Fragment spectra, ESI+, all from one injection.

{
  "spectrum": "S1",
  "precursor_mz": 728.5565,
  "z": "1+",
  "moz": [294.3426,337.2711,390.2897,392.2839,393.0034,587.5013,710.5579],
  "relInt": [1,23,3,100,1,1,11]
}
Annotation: Ion formula C41H79NO7P+; adduct and structure open. A better scan would help confirm this. Observed at 22.0 min.

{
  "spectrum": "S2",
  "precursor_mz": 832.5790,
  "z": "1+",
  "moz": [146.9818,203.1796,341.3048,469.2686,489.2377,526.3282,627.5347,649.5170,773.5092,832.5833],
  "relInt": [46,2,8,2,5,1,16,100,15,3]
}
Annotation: Tentatively the lipid PC 38:4 (C46H84NO8P, [M+Na]+). Observed at 20.6 min.
Peak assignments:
  146.9818 C2H5NaO4P+
  341.3048 C21H41O3+
  489.2377 C25H39NaO6P+
  627.5347 C41H71O4+
  773.5092 C43H75NaO8P+ (loss of C3H9N)
  832.5833 C46H84NNaO8P+ precursor

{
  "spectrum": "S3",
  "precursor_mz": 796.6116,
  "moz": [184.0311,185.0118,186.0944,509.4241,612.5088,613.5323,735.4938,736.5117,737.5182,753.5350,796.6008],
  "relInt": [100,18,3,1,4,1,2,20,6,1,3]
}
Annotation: Tentative composition C46H85NO7P+. What was isolated is the M+2 isotope of that ion. Observed at 20.0 min.

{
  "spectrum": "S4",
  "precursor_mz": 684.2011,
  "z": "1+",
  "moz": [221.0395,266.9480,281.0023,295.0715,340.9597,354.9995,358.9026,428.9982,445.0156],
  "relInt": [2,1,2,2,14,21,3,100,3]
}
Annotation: Likely siloxane background ion. A better scan would help confirm this. Observed at 21.5 min.

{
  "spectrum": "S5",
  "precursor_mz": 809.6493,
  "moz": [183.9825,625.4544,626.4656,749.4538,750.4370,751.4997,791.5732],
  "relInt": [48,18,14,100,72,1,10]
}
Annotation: Tentative composition C47H90N2O6P+. A better scan would help confirm this. Much of the strong signal is not assigned to this ion. Observed at 21.2 min.

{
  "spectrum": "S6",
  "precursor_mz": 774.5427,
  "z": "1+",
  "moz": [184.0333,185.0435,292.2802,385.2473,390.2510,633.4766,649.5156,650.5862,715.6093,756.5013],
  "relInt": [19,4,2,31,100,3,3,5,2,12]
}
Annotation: Ion formula C45H77NO7P+; adduct and structure open. A better scan would help confirm this. Observed at 19.8 min.

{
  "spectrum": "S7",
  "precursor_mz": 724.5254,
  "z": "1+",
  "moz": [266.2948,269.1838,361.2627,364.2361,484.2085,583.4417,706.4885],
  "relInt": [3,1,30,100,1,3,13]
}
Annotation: Tentative composition C41H75NO7P+. A better scan would help confirm this. Observed at 20.2 min.

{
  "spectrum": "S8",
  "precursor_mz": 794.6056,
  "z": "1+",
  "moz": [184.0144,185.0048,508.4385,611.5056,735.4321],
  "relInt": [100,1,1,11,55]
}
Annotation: Ion C46H85NO7P+, likely [M+H]+ of C46H84NO7P; structure open. A better scan would help confirm this. Observed at 20.0 min.

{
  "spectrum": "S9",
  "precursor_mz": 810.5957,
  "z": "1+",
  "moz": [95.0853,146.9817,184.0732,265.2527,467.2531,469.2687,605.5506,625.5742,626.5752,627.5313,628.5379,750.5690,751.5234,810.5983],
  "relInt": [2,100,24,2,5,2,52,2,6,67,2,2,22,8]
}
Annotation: Ion formula C44H86NNaO8P+; adduct and structure open. A better scan would help confirm this. Observed at 21.9 min.
Peak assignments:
  146.9817 C2H5NaO4P+
  467.2531 C23H41NaO6P+
  605.5506 C39H73O4+
  627.5313 C39H72NaO4+
  751.5234 C41H77NaO8P+ (loss of C3H9N)
  810.5983 C44H86NNaO8P+ precursor

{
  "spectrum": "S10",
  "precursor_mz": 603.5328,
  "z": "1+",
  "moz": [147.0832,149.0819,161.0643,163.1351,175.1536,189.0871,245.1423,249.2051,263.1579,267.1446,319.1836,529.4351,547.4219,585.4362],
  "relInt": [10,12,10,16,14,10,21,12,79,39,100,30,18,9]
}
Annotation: Tentative composition C39H71O4+. Much of the strong signal is not assigned to this ion. Observed at 21.2 min.

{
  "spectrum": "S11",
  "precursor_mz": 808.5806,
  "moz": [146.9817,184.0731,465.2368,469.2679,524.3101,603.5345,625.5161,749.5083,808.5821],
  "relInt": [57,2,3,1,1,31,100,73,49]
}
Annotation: Tentative composition C44H84NNaO8P+. Observed at 20.8 min.
Peak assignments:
  146.9817 C2H5NaO4P+
  603.5345 C39H71O4+
  749.5083 C41H75NaO8P+ (loss of C3H9N)
  808.5821 C44H84NNaO8P+ precursor

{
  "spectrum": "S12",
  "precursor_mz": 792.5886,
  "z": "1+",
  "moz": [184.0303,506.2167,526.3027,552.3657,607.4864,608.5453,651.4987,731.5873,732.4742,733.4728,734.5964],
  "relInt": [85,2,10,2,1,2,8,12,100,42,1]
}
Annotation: Tentative composition C46H83NO7P+. Much of the strong signal is not assigned to this ion. Observed at 19.9 min.

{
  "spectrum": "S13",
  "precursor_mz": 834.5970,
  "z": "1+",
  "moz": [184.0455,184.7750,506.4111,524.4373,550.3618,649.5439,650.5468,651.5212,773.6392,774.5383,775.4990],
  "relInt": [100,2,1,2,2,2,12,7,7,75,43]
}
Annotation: Tentative composition C48H85NO8P+. A better scan would help confirm this. Observed at 20.1 min.

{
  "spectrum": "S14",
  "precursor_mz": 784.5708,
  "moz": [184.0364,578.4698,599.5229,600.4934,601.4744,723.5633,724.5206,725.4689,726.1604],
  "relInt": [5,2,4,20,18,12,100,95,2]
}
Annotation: Tentative composition C42H82NNaO8P+. What was isolated is the M+2 isotope of that ion. Observed at 20.5 min.

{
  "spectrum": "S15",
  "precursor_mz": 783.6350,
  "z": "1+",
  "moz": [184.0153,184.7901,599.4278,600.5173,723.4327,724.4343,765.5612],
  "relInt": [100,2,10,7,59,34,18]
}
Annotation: Ion formula C45H88N2O6P+; adduct and structure open. A better scan would help confirm this. Much of the strong signal is not assigned to this ion. Observed at 20.7 min.

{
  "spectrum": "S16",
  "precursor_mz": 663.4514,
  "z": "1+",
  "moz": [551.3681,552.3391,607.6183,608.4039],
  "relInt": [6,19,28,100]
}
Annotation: Ion formula C42H64O4P+; adduct and structure open. A better scan would help confirm this. Observed at 21.0 min.

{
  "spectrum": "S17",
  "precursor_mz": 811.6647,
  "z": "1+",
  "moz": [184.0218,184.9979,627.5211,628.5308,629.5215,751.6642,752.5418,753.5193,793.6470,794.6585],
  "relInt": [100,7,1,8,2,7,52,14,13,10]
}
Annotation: Tentative composition C47H92N2O6P+. A better scan would help confirm this. Much of the strong signal is not assigned to this ion. Observed at 22.1 min.

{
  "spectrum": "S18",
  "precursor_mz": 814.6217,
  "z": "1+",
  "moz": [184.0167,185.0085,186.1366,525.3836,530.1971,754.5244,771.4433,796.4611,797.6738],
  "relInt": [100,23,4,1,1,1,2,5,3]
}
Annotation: Tentative composition C46H87NO8P+. What was isolated is the M+2 isotope of that ion. Observed at 21.6 min.

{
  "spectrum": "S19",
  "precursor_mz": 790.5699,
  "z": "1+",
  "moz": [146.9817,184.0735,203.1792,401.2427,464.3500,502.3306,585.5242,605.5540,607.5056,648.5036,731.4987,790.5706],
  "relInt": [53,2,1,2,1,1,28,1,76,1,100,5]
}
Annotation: Ion C44H82NNaO7P+, likely [M+Na]+ of C44H82NO7P; structure open. Observed at 19.9 min.
Peak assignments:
  146.9817 C2H5NaO4P+
  585.5242 C39H69O3+
  731.4987 C41H73NaO7P+ (loss of C3H9N)
  790.5706 C44H82NNaO7P+ precursor

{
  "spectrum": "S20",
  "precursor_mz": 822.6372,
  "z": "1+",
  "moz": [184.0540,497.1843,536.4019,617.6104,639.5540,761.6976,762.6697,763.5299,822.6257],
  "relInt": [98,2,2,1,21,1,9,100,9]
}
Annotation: Tentative composition C48H89NO7P+. A better scan would help confirm this. Observed at 21.7 min.

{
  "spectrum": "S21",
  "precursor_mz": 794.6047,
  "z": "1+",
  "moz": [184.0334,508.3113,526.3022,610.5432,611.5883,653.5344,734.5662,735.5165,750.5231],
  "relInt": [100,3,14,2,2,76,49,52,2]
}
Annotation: Tentative composition C46H85NO7P+. A better scan would help confirm this. Observed at 21.6 min.

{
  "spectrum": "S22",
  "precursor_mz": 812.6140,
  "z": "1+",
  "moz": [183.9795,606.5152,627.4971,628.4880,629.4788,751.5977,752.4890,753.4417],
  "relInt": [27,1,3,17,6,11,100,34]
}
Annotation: Tentative composition C46H87NO8P+. A better scan would help confirm this. Much of the strong signal is not assigned to this ion. Observed at 21.9 min.

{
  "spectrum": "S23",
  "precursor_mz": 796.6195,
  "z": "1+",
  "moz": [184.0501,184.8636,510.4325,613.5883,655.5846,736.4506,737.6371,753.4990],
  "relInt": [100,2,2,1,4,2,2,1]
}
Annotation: Tentative composition C46H87NO7P+. Observed at 21.8 min.

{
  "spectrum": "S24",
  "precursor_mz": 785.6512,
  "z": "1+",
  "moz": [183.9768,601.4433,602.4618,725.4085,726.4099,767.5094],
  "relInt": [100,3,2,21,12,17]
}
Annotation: Tentative composition C45H90N2O6P+. Observed at 21.9 min.

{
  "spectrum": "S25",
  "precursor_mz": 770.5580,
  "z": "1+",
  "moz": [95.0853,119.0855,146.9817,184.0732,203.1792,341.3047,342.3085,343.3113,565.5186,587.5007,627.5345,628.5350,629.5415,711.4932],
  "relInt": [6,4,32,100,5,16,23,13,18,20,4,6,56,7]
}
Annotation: Precursor loses C2H8NO4P to 629.5415. Fragments with one fitting formula: 95.0853 C7H11+. No formula scored well. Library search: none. Observed at 21.1 min.

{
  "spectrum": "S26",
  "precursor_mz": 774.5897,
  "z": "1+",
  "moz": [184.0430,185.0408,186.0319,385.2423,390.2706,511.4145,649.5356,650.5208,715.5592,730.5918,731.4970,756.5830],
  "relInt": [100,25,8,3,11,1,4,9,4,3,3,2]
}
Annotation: Tentative composition C43H83NO8P+. What was isolated is the M+2 isotope of that ion. Observed at 20.0 min.

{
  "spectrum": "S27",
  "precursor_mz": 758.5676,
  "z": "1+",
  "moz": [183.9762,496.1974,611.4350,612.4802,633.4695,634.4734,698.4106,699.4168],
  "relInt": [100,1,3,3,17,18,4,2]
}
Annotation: Tentative composition C42H81NO8P+. A better scan would help confirm this. Observed at 20.1 min.

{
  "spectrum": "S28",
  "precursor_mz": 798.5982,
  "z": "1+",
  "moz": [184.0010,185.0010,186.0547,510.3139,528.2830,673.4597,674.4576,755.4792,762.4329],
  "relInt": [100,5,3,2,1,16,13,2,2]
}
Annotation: Tentative composition C45H85NO8P+. Observed at 20.1 min.
Peak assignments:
  184.0010 C3H7NO6P+

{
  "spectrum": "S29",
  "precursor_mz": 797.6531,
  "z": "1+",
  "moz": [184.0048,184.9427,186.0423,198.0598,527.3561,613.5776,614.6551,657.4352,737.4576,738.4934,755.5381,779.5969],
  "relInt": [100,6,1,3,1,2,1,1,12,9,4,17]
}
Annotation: Tentative composition C46H90N2O6P+. A better scan would help confirm this. Observed at 21.5 min.

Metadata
Source: Homo sapiens
Acquired on: LTQ Velos ETD
Study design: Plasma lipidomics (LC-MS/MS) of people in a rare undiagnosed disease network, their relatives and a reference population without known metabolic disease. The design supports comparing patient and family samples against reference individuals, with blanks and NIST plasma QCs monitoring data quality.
Method: LC-MS/MS lipidomics positive mode
Clinical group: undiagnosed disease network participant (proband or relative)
Material: blood plasma
Project: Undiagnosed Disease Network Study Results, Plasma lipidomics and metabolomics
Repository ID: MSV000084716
